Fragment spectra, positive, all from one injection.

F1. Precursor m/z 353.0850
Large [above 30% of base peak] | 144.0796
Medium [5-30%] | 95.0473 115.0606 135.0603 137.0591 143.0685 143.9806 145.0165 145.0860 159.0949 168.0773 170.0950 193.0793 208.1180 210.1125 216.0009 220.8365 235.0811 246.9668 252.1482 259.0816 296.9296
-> Tentative formulas, best first: C10H18N4O8P+ (score 0.11, explains 77%). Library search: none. It comes off at 3.2 min.

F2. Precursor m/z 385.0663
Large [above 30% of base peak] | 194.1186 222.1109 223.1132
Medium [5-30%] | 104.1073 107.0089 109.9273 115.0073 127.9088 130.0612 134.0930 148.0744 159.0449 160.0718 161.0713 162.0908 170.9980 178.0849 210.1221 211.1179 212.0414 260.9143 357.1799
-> Small ions: 104.1073 C5H14NO+. No formula scored well. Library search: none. It comes off at 3.9 min.

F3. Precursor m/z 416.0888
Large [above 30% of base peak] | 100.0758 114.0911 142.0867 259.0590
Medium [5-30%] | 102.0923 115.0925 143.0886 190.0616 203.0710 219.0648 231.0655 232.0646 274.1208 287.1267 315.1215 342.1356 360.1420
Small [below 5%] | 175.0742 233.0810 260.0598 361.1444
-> Tentative formulas, best first: C19H18N3O6S+ (score 0.13, explains 86%). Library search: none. It comes off at 4.7 min.

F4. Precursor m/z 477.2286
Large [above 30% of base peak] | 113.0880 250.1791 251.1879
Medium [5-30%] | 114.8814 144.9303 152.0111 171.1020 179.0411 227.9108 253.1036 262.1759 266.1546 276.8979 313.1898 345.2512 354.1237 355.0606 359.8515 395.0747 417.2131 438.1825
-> Tentatively Loperamide, CN(C)C(=O)C(CCN1CCC(O)(c2ccc(Cl)cc2)CC1)(c1ccccc1)c1ccccc1 or a related isomer (C29H33ClN2O2, [M+H]+). It comes off at 4.8 min.

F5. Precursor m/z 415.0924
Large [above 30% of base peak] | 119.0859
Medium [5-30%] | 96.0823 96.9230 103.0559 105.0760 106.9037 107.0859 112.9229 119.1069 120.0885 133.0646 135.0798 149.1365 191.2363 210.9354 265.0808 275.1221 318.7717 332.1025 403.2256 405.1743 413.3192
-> Small ions: 119.1069 C6H15O2+, 96.0823 C6H10N+. No formula scored well. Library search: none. It comes off at 5.3 min.

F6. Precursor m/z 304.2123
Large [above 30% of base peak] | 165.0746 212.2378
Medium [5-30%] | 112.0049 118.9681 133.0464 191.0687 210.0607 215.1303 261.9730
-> Tentative formulas, best first: C15H30NO5+ (score 0.30, explains 52%). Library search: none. It comes off at 5.6 min.

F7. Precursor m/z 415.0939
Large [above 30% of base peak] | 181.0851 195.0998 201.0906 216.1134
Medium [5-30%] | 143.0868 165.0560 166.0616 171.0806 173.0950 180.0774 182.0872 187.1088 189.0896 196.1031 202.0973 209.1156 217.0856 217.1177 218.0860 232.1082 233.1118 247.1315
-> Tentative formulas, best first: C20H19N2O6S+ (score 0.09, explains 100%). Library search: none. It comes off at 5.6 min.

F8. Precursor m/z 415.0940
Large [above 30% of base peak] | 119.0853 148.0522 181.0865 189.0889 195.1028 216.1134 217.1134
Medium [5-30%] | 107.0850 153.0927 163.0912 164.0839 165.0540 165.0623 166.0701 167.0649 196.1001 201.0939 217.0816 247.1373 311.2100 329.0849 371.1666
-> Tentative formulas, best first: C20H19N2O6S+ (score 0.08, explains 96%). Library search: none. It comes off at 5.7 min.

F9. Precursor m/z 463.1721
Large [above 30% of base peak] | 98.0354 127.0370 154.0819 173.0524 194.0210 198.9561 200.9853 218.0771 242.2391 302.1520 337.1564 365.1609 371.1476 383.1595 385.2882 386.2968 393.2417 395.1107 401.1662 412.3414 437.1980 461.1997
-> Neutral losses: C5H8 to 395.1107. No formula scored well. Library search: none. It comes off at 6.3 min.

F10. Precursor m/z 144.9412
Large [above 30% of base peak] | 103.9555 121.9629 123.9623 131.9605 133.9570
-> Likely inorganic or metal-containing ion. (p = 0.80). It comes off at 7.0 min.

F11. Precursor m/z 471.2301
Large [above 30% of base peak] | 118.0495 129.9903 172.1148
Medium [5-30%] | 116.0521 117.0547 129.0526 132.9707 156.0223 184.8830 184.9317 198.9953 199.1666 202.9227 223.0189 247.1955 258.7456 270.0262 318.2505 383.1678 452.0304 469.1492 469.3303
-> Small ions: 118.0495 C4H8NO3+, 117.0547 C5H9O3+. No formula scored well. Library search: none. It comes off at 7.4 min.

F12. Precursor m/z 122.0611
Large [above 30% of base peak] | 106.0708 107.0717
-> Best ion formula, uncertain: C7H8NO+. A better scan would help confirm this. Much of the strong signal is not assigned to this ion. It comes off at 7.6 min.

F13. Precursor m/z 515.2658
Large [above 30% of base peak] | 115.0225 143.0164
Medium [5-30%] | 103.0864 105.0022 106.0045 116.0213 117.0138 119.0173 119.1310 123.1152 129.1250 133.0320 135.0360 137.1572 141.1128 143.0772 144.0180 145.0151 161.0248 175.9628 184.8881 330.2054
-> Small ions: 119.1310 C4H15N4+, 103.0864 C4H11N2O+. No formula scored well. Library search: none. It comes off at 7.6 min.

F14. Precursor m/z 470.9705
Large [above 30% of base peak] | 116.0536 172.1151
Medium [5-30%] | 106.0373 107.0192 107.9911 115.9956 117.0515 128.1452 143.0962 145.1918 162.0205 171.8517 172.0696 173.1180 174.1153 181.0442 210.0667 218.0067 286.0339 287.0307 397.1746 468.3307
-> Small ions: 128.1452 C8H18N+. No formula scored well. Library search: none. It comes off at 7.7 min.

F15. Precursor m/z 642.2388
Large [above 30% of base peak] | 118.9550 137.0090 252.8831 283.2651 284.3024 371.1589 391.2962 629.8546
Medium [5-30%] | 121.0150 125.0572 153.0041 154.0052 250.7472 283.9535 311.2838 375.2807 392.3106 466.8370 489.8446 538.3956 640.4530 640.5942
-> Best ion formula, uncertain: C29H40NO15+. It comes off at 7.9 min.

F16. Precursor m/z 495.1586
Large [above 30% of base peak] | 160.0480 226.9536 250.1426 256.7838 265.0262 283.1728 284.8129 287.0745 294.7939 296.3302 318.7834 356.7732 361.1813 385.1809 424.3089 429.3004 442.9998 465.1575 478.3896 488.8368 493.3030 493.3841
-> Best ion formula, uncertain: C26H27N2O6S+. It comes off at 8.1 min.

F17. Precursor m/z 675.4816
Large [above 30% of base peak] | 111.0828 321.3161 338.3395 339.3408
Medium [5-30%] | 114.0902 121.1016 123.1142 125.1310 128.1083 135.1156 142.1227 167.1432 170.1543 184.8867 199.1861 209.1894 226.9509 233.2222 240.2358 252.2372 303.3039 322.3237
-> Small ions: 125.1310 C9H17+. No formula scored well. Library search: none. It comes off at 8.3 min.

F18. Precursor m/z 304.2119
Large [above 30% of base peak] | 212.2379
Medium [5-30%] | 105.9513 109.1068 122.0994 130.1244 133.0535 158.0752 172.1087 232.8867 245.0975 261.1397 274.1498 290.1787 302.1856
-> Tentative formulas, best first: C15H30NO5+ (score 0.10, explains 36%). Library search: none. It comes off at 8.5 min.

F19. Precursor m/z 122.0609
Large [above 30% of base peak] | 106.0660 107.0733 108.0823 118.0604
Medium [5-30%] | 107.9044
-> Best ion formula, uncertain: C7H8NO+. A better scan would help confirm this. Much of the strong signal is not assigned to this ion. It comes off at 8.5 min.

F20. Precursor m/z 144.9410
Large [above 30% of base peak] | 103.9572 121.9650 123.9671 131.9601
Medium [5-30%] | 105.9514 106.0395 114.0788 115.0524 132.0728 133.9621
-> Likely inorganic or metal-containing ion. (p = 0.80). It comes off at 8.6 min.

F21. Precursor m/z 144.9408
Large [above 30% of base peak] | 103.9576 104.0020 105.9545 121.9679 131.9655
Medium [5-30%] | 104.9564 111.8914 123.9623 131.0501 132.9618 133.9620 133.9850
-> Likely inorganic or metal-containing ion. A better scan would help confirm this. (p = 0.76). It comes off at 8.6 min.

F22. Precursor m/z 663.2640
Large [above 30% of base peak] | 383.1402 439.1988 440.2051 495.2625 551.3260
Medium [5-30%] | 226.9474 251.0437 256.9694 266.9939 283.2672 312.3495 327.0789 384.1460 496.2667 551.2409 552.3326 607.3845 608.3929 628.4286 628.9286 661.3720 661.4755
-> No formula scored well. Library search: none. It comes off at 8.7 min.

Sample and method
MS platform: maXis
Run details: material: natural product library compound MLS001158712; method: Bruker maXis qTOF, positive ESI, C18 reversed phase LC-MS/MS; run type: standard
Dataset: NIH Natural Products Library
